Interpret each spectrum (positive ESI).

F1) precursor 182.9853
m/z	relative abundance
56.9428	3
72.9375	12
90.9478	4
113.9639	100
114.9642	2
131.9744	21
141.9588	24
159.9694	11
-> Reads as inorganic or metal-containing ion. tR 0.1 min.

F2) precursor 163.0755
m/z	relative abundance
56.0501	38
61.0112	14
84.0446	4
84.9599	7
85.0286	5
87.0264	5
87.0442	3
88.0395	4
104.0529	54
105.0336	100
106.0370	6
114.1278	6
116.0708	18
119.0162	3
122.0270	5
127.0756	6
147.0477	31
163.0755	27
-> Ion formula C10H11O2+; adduct and structure open. tR 0.4 min.

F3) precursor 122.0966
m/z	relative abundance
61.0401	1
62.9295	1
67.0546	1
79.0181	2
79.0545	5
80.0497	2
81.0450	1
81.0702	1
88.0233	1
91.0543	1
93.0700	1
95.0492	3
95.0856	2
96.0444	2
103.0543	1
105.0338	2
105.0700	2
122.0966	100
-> C8H12N+; most likely C8H11N as [M+H]+. No structure assigned. tR 0.4 min.
Peak assignments: m/z 67.0546 C5H7+; m/z 79.0545 C6H7+; m/z 80.0497 C5H6N+; m/z 81.0702 C6H9+; m/z 91.0543 C7H7+; m/z 93.0700 C7H9+; m/z 95.0856 C7H11+; m/z 105.0700 C8H9+; m/z 122.0966 C8H12N+ precursor
Possible structures for C8H11N [M+H]+ (probability): Phenethylamine, NCCc1ccccc1: 13%; 4-(cyclopropen-1-yl)-3-methylbut-3-en-1-imine, CC(=CC1=CC1)CC=N: 4%; (2-methylcyclohexa-1,3-dien-1-yl)methanimine, CC1=C(C=N)CCC=C1: 4%; something else: 79%

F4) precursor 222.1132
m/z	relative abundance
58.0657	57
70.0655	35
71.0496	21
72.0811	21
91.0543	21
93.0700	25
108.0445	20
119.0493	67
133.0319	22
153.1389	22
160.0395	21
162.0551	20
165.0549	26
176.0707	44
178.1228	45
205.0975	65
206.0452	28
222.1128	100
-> Best ion formula, uncertain: C12H16NO3+. tR 0.4 min.
Peak assignments: m/z 58.0657 C3H8N+; m/z 70.0655 C4H8N+; m/z 71.0496 C4H7O+; m/z 72.0811 C4H10N+; m/z 91.0543 C7H7+; m/z 93.0700 C7H9+; m/z 108.0445 C6H6NO+; m/z 119.0493 C8H7O+; m/z 160.0395 C9H6NO2+; m/z 162.0551 C9H8NO2+; m/z 165.0549 C9H9O3+; m/z 176.0707 C10H10NO2+; m/z 178.1228 C11H16NO+; m/z 222.1128 C12H16NO3+ precursor

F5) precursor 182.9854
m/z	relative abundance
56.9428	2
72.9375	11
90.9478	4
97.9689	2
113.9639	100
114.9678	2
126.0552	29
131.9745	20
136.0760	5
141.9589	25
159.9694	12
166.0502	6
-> Reads as inorganic or metal-containing ion. tR 0.5 min.

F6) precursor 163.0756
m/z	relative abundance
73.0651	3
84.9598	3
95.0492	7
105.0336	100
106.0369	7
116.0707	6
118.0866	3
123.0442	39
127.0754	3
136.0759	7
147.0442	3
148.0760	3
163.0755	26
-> C10H11O2+; most likely C10H10O2 as [M+H]+. No structure assigned. tR 0.6 min.
Peak assignments: m/z 95.0492 C6H7O+; m/z 105.0336 C7H5O+; m/z 123.0442 C7H7O2+; m/z 163.0755 C10H11O2+ precursor
Possible structures (probability): 1-(7-methoxycyclohepta-1,3,4,6-tetraen-1-yl)ethanone, COC1=CC=C=CC=C1C(C)=O as [M+H]+: 10%; Allyl benzoate, C=CCOC(=O)c1ccccc1 as [M+H]+: 10%; CC(C)C(=O)c1ccc(O)c(O)c1 as [M+H-H2O]+: 9%; something else: 71%

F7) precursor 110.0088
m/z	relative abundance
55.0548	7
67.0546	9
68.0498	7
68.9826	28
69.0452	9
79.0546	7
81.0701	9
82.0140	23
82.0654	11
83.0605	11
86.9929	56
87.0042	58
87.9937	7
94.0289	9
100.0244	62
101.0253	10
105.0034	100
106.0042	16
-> Reads as magnesium adduct ion (MgC3H4NO2+). tR 0.7 min.

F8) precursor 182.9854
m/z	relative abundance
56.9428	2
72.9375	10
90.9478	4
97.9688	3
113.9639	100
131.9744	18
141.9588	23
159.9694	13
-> Reads as inorganic or metal-containing ion. tR 0.7 min.

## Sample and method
Organism or sample type: Mus musculus
Instrument: Q Exactive
Material: feces
Method: C18 positive mode DDA Q Exactive
Study: Maternal Infant Mouse Antibiotics
MassIVE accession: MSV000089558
